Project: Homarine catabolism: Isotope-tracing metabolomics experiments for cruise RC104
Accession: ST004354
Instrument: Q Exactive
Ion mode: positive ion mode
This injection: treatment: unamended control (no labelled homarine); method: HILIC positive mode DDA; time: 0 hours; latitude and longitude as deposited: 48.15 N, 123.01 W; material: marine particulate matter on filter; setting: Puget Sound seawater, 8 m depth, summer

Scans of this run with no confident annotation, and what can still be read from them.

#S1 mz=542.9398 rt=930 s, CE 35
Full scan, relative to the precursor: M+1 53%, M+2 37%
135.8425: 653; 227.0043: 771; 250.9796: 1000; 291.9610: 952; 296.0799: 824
Likely inorganic or metal-containing ion. Estimated probability 0.65.

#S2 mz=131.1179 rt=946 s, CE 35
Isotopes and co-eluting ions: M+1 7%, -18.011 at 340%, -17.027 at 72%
69.0706: 79 = C5H9+ loss of CH6N2O; 71.0862: 54 = C5H11+ loss of CH4N2O; 72.0814: 89 = C4H10N+ loss of C2H5NO; 79.0549: 104; 96.0812: 53 = C6H10N+ loss of H2O + NH3; 97.0653: 70; 114.0916: 1000 = C6H12NO+ loss of NH3; 131.1180: 219 = C6H15N2O+ (precursor)
Tentatively epsilon-aminocaproamide, NCCCCCC(N)=O (C6H14N2O, [M+H]+). Estimated probability 0.56.
Structure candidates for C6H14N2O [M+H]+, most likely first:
epsilon-aminocaproamide, NCCCCCC(N)=O: 0.56
not listed: 0.44

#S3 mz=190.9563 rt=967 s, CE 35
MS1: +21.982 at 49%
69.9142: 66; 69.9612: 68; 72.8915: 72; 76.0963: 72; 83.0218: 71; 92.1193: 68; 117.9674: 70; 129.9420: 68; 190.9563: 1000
Likely inorganic or metal-containing ion. Estimated probability 0.65.

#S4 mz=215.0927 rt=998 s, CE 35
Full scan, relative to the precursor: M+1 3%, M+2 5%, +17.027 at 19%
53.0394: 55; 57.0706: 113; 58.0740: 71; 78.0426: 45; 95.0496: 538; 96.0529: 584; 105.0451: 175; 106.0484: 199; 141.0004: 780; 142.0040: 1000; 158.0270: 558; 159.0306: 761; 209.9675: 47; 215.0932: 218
Precursor loses C4H8 to 159.0306. Fragments with one fitting formula: 105.0451 C6H5N2+, 95.0496 C6H7O+. No formula scored well. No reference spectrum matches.

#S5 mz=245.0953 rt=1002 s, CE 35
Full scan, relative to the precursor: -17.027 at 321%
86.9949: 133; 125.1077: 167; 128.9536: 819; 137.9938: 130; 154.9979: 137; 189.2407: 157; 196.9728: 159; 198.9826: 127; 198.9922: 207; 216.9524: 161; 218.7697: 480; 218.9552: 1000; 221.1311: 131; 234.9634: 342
Composition C10H17N2O3S+; not identified further. Another ion of the same compound would help confirm this. Some main peaks are unassigned, so the spectrum may be mixed.

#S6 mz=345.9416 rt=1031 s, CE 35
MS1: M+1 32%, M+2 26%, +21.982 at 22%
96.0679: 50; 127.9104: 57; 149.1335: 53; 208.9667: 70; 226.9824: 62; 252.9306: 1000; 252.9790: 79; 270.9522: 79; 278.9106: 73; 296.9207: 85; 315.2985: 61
Likely inorganic or metal-containing ion. Estimated probability 0.80.

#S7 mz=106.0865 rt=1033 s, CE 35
64.9280: 127; 64.9555: 448; 65.0609: 117; 70.0658: 559 = C4H8N+ loss of 2 H2O; 84.9410: 98; 88.0761: 754 = C4H10NO+ loss of H2O; 106.0866: 1000 = C4H12NO2+ (precursor)
Ion formula probably C4H12NO2+. Another ion of the same compound would help confirm this. Estimated probability 0.88. The spectrum may be mixed.

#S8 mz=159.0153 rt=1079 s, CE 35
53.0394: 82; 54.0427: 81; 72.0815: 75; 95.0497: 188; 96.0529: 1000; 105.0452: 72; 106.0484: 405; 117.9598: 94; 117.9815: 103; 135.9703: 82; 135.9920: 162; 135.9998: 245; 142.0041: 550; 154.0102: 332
No formula scored well. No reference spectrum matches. The spectrum may be mixed.

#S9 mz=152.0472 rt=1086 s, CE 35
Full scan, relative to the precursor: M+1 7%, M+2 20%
58.0659: 156 = C3H8N+ loss of C3H3KO; 59.0737: 236; 119.0360: 7; 119.1168: 5; 152.0472: 1000 = C6H11KNO+ (precursor)
Likely formula C6H11NO ([M+K]+, ion C6H11KNO+). Another ion of the same compound would help confirm this. Estimated probability 0.74.

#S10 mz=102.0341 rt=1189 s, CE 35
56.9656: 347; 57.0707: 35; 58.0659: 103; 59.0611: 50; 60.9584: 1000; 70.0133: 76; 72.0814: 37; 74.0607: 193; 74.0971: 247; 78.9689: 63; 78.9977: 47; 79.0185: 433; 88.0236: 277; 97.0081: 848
No formula scored well. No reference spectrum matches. The spectrum may be mixed.

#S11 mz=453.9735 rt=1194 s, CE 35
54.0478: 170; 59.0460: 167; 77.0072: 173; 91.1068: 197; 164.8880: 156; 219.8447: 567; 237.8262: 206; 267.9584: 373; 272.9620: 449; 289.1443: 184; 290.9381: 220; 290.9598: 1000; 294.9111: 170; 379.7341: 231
Likely inorganic or metal-containing ion. Estimated probability 0.65.

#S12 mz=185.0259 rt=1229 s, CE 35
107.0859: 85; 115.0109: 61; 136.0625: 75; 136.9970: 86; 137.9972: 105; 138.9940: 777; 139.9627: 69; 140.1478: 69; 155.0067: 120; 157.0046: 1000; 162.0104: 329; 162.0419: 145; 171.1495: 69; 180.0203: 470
No formula scored well. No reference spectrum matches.

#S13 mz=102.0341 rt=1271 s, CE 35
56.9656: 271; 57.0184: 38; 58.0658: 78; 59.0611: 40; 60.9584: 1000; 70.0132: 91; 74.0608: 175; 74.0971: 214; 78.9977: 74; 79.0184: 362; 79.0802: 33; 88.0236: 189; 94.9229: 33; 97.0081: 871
No formula scored well. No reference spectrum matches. The spectrum may be mixed.

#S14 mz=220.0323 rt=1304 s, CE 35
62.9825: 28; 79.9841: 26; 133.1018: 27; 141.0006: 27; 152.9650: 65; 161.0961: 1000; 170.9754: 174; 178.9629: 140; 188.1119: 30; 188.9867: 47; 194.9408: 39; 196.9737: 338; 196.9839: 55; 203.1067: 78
Likely inorganic or metal-containing ion. Estimated probability 0.80. The spectrum may be mixed.

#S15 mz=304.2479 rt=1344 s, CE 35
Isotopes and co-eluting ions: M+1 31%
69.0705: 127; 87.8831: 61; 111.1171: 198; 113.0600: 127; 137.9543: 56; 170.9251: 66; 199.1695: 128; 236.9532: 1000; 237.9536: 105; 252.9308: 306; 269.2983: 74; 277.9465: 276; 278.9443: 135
Ion formula probably C16H34NO4+. This spectrum alone may not be enough to confirm it. Some main peaks are unassigned, so the spectrum may be mixed.

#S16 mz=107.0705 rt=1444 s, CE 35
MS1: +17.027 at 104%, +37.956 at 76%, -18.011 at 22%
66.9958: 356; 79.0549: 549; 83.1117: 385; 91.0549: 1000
Ion formula probably C4H11O3+. This scan alone may not settle the call. Some main peaks are unassigned, so the spectrum may be mixed.

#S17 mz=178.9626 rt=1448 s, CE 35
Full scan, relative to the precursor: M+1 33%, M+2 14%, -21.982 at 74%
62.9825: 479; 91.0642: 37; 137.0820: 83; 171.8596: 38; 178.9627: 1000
Likely inorganic or metal-containing ion. Estimated probability 0.65.

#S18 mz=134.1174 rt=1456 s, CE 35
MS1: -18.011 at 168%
57.0830: 45; 66.8826: 61; 72.0815: 1000 = C4H10N+ loss of C2H6O2; 116.1073: 84 = C6H14NO+ loss of H2O; 134.1178: 104 = C6H16NO2+ (precursor)
Likely formula C6H15NO2 ([M+H]+, ion C6H16NO2+). Estimated probability 0.89.
Structure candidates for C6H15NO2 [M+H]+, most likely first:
1-(3-hydroxypropylamino)propan-2-ol, CC(O)CNCCCO (in silico): 0.10
not listed: 0.90

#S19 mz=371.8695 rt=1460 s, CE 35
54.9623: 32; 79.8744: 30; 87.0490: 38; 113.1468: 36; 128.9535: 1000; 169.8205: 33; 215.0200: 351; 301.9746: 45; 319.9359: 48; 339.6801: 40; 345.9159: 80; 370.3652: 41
Likely inorganic or metal-containing ion. Estimated probability 0.65.

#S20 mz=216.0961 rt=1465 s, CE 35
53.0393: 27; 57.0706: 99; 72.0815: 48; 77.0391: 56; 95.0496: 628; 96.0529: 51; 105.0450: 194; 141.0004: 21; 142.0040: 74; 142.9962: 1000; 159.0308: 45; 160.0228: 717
No formula scored well. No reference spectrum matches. The spectrum may be mixed.

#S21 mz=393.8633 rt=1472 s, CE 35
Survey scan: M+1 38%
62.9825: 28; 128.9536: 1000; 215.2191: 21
Likely inorganic or metal-containing ion. Estimated probability 0.65.

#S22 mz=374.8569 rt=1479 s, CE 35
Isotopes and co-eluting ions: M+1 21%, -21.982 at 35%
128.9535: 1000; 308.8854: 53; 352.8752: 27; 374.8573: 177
Likely inorganic or metal-containing ion. Estimated probability 0.80.

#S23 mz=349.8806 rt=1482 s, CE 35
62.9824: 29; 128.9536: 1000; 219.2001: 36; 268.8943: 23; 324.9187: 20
Likely inorganic or metal-containing ion. Estimated probability 0.65.
